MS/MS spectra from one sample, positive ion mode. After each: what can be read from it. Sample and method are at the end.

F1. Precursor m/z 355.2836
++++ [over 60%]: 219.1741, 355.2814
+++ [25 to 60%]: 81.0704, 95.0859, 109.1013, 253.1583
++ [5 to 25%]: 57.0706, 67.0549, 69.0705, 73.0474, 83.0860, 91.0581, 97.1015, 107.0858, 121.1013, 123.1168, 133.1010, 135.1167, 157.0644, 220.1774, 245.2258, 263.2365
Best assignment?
Small ions: 123.1168 C9H15+, 121.1013 C9H13+, 109.1013 C8H13+, 97.1015 C7H13+, 95.0859 C7H11+, 83.0860 C6H11+, 81.0704 C6H9+, 69.0705 C5H9+. Tentative formulas, best first: C21H39O4+ (58% of fragment height). If right, neutral C21H38O4, [M+H]+. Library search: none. Elutes at 54.4 min.

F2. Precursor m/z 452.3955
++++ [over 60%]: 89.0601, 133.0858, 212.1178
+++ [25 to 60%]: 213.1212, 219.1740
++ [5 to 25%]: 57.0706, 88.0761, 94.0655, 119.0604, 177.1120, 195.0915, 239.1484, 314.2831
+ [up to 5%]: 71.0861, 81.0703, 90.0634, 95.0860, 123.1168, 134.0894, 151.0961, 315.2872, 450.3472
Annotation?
Small ions: 133.0858 C6H13O3+, 119.0604 C7H7N2+, 94.0655 C6H8N+, 89.0601 C4H9O2+, 88.0761 C4H10NO+. Possible markers: 133.0858 (polyethylene glycol unit), 89.0601 (polyethylene glycol unit). No formula scored well. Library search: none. Elutes at 54.5 min.

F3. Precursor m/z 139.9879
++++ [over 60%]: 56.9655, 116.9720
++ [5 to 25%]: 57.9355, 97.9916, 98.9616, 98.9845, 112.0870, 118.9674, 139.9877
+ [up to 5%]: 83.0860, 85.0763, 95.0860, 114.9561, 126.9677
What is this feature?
Reads as inorganic or metal-containing ion. Elutes at 54.5 min.

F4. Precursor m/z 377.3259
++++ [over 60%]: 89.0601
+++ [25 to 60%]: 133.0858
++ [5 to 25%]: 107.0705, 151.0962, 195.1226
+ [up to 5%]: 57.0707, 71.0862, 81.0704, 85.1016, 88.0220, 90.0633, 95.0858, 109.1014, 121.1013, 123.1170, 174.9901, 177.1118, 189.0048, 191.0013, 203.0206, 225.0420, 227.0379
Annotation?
[M+H]+ of C21H44O5; a weak lead is 2-[2-[2-(2-tridecoxyethoxy)ethoxy]ethoxy]ethanol, CCCCCCCCCCCCCOCCOCCOCCOCCO or something close to it. Class: Organooxygen compounds. Elutes at 54.5 min.
Structure candidates for C21H44O5 [M+H]+, most likely first: 2-[2-[2-(2-tridecoxyethoxy)ethoxy]ethoxy]ethanol, CCCCCCCCCCCCCOCCOCCOCCOCCO, p=35%; other, p=65%

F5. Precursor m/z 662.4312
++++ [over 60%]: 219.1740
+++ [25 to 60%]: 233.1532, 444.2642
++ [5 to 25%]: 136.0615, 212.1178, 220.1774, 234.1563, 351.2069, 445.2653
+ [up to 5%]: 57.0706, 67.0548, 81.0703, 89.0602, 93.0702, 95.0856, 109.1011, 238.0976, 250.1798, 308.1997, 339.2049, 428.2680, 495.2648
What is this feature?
Best ion formula, uncertain: C30H64NO14+. The call may need more than this one scan. Elutes at 54.4 min.
Structure candidates for C30H60O14 [M+NH4]+, most likely first: C=CCOCCOCCOCCOCCOCCOCCOCCOCCOCCOCCOCCOCCOCCOC, p=10%; other, p=90%

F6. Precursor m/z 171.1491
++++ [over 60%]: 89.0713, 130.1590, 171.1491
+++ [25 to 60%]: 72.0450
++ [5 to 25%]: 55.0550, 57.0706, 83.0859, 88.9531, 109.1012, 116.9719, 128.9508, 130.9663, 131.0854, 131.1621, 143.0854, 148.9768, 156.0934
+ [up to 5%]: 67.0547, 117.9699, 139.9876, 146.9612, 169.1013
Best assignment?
Likely formula C9H18N2O ([M+H]+, ion C9H19N2O+). This scan alone may not settle the call. Elutes at 54.5 min.

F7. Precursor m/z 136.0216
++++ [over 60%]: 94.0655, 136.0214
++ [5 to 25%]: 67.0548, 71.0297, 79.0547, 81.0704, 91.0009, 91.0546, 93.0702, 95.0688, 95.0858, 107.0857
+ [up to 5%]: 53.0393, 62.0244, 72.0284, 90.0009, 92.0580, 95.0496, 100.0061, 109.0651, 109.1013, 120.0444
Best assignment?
Best ion formula, uncertain: C7H6NS+. The call may need more than this one scan. Much of the strong signal is not assigned to this ion. Elutes at 54.4 min.

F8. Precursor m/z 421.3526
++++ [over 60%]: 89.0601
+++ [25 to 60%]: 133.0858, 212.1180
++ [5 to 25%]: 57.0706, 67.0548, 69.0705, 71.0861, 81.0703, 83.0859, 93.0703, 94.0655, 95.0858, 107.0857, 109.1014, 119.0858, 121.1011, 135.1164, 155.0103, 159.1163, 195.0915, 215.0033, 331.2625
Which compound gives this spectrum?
Likely formula C23H48O6 ([M+H]+, ion C23H49O6+). This scan alone may not settle the call. Elutes at 54.5 min.
Structure candidates for C23H48O6 [M+H]+, most likely first: 2-[2-[2-[2-(2-tridecoxyethoxy)ethoxy]ethoxy]ethoxy]ethanol, CCCCCCCCCCCCCOCCOCCOCCOCCOCCO, p=24%; CCCCCCCC(CCCCC)OCCOCCOCCOCCOCCO, p=5%; CCCCCCCCC(CCCC)OCCOCCOCCOCCOCCO, p=4%; other, p=67%

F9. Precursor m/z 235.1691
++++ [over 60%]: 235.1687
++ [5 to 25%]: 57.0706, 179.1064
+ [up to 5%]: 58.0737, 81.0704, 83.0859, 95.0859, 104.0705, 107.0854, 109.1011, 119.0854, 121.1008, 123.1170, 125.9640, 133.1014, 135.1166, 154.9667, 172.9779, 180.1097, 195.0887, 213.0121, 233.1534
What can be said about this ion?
Precursor loses C4H8 to 179.1064. Fragments: 179.1064 C11H15O2+, 121.1008 C9H13+, 109.1011 C8H13+, 95.0859 C7H11+, 81.0704 C6H9+, 57.0706 C4H9+. [M+H]+ of C15H22O2; a weak lead is 3,5-Ditert-butyl-4-hydroxybenzaldehyde, CC(C)(C)c1cc(C=O)cc(C(C)(C)C)c1O or something close to it. Elutes at 54.5 min.
Structure candidates for C15H22O2 [M+H]+, most likely first: 3,5-Ditert-butyl-4-hydroxybenzaldehyde, CC(C)(C)c1cc(C=O)cc(C(C)(C)C)c1O, p=42%; 3,5-Di-tert-butylsalicylaldehyde, CC(C)(C)c1cc(C=O)c(O)c(C(C)(C)C)c1, p=6%; other, p=52%

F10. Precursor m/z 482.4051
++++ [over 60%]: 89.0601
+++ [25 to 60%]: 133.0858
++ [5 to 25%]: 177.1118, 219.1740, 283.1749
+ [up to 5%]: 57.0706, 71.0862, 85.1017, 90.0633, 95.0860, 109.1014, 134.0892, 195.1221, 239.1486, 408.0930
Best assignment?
Assigned ions: 283.1749 C12H27O7+, 219.1740 C15H23O+. Likely formula C25H52O7 ([M+NH4]+, ion C25H56NO7+). Class: Organooxygen compounds. Elutes at 54.5 min.
Structure candidates for C25H52O7 [M+NH4]+, most likely first: CCCCCCCCCCCCCOCCOCCOCCOCCOCCOCCO, p=15%; CCCCCCCCCCCC(C)OCCOCCOCCOCCOCCOCCO (in silico), p=8%; other, p=77%

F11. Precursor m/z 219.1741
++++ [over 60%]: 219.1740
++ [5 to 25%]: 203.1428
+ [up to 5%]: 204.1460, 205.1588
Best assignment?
Likely formula C15H22O ([M+H]+, ion C15H23O+). Elutes at 54.5 min.

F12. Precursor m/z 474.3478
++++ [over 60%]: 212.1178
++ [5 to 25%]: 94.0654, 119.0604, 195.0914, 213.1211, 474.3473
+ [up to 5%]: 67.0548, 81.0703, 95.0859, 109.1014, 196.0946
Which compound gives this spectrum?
Small ions: 119.0604 C7H7N2+, 94.0654 C6H8N+. No formula scored well. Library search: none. Elutes at 54.4 min.

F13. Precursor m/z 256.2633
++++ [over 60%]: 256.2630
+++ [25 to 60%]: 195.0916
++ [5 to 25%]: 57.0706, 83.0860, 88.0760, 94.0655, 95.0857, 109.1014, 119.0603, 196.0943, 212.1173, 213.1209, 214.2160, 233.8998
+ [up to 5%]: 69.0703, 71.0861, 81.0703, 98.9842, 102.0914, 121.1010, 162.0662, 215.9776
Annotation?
Precursor loses C3H6 to 214.2160. Peaks explained: 95.0857 C7H11+, 88.0760 C4H10NO+, 57.0706 C4H9+. The ion is C16H34NO+. Elutes at 54.5 min.

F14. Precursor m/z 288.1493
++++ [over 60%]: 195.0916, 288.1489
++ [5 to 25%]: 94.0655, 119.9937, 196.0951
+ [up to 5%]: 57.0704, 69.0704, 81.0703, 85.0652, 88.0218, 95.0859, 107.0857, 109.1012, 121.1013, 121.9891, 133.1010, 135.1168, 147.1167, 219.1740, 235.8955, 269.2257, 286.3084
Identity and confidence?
Fragment formulas: 195.0916 C13H11N2+, 94.0655 C6H8N+. [M+H]+ of C19H17N3; a weak lead is Triphenylguanidine, c1ccc(N=C(Nc2ccccc2)Nc2ccccc2)cc1 or something close to it. Elutes at 54.5 min.
Structure candidates for C19H17N3 [M+H]+, most likely first: Triphenylguanidine, c1ccc(N=C(Nc2ccccc2)Nc2ccccc2)cc1, p=12%; C.I. Basic Red 9, N=C1C=CC(=C(c2ccc(N)cc2)c2ccc(N)cc2)C=C1, p=6%; other, p=82%

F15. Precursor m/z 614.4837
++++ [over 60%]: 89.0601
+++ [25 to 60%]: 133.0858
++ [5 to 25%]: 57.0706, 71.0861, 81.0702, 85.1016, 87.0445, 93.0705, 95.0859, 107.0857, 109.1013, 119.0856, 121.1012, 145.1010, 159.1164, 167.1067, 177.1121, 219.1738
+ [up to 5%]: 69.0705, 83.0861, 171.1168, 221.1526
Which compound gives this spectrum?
Fragments: 133.0858 C6H13O3+, 121.1012 C9H13+, 95.0859 C7H11+, 89.0601 C4H9O2+, 71.0861 C5H11+, 57.0706 C4H9+. Likely formula C31H64O10 ([M+NH4]+, ion C31H68NO10+). Class: Organooxygen compounds. Elutes at 54.5 min.
Structure candidates for C31H64O10 [M+NH4]+, most likely first: CCCCCCCCCCCCCOCCOCCOCCOCCOCCOCCOCCOCCOCCO, p=20%; other, p=80%

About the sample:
Organism or sample type: Nelumbo nucifera
MS platform: Q Exactive
Study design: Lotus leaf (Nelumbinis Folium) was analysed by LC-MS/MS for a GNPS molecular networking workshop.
Material: leaf
Method: Q Exactive
Title: Workshop molecular network
Accession: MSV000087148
